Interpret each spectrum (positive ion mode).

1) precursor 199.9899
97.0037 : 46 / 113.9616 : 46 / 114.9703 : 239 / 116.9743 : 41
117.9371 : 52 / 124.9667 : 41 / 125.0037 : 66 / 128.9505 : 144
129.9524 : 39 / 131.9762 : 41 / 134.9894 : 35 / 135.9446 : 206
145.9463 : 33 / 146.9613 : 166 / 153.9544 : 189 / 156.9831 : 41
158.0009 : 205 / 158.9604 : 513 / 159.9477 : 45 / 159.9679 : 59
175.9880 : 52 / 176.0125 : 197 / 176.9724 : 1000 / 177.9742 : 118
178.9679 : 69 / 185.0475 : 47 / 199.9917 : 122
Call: Reads as inorganic or metal-containing ion. Retention time: 895 s.

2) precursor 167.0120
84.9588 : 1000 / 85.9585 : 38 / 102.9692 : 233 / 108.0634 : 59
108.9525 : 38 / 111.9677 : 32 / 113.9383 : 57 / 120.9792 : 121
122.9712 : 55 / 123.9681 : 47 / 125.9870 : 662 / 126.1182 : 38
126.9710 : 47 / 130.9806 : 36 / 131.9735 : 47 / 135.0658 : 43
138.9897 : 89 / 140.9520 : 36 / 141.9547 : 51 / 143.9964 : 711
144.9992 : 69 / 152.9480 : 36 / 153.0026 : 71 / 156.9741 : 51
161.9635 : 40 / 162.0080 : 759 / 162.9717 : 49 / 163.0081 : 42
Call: Reads as inorganic or metal-containing ion. Retention time: 896 s.

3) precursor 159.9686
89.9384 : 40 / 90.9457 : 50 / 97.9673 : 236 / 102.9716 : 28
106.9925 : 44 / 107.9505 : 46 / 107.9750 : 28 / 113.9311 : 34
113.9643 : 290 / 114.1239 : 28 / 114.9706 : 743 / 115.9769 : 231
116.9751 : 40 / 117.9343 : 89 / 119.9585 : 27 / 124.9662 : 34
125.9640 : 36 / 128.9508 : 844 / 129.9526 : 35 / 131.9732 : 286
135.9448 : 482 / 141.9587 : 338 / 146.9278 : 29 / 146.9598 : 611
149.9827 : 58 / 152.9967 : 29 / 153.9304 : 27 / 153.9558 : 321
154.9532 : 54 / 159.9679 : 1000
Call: Reads as inorganic or metal-containing ion. Retention time: 896 s.

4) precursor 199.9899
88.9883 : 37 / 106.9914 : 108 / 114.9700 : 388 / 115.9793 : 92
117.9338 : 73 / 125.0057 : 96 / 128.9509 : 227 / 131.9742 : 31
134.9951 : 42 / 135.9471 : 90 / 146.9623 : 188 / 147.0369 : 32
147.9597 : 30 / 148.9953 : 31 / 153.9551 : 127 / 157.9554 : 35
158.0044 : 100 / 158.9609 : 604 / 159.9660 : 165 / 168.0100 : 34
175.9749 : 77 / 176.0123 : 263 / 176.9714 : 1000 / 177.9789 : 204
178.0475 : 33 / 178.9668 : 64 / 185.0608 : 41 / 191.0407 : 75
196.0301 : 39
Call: Reads as inorganic or metal-containing ion. Retention time: 896 s.

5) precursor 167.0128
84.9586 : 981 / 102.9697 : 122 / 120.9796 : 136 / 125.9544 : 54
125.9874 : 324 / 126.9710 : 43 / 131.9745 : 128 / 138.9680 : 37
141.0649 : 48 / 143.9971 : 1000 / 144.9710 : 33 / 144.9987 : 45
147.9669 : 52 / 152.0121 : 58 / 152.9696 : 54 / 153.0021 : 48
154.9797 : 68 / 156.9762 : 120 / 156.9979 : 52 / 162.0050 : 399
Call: Reads as inorganic or metal-containing ion. Retention time: 897 s.

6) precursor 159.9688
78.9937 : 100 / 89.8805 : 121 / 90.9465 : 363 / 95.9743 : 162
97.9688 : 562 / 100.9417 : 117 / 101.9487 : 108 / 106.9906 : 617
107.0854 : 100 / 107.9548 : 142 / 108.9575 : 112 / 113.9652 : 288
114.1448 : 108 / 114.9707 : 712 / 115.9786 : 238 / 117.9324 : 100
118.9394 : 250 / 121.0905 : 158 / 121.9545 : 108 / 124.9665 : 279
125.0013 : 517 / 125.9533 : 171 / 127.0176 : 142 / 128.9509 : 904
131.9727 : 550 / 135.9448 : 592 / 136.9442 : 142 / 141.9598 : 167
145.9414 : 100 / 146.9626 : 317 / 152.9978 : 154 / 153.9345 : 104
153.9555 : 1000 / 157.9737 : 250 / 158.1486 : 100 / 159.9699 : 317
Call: Reads as inorganic or metal-containing ion. This scan alone may not settle the call. Retention time: 897 s.

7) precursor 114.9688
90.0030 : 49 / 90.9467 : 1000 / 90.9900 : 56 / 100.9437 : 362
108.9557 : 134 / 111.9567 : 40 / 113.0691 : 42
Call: Reads as inorganic or metal-containing ion. Retention time: 899 s.

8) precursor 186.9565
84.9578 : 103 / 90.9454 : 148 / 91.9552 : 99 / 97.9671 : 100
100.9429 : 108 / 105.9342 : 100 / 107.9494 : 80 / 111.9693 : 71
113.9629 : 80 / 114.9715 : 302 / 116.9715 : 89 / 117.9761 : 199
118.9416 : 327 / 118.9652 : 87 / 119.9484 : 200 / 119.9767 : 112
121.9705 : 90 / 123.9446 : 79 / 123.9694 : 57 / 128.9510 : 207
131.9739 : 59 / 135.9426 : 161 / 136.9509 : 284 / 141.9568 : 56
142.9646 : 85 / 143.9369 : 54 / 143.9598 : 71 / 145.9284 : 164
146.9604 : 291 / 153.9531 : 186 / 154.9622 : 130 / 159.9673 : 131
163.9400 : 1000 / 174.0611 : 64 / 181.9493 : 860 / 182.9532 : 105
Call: Reads as inorganic or metal-containing ion. Retention time: 899 s.

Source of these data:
Organism: Citrus sinensis
Acquired on: maXis 4G
Preparation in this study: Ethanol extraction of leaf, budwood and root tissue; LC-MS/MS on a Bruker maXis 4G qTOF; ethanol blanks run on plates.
Run details: extract: ethanol; setting: orchard grove; strain: Ruby Red scion; material: Roots; disease rating: 2; health: Survivor; genotype: rootstock 897 (Cleo x Flying Dragon Trifoliate)
Title: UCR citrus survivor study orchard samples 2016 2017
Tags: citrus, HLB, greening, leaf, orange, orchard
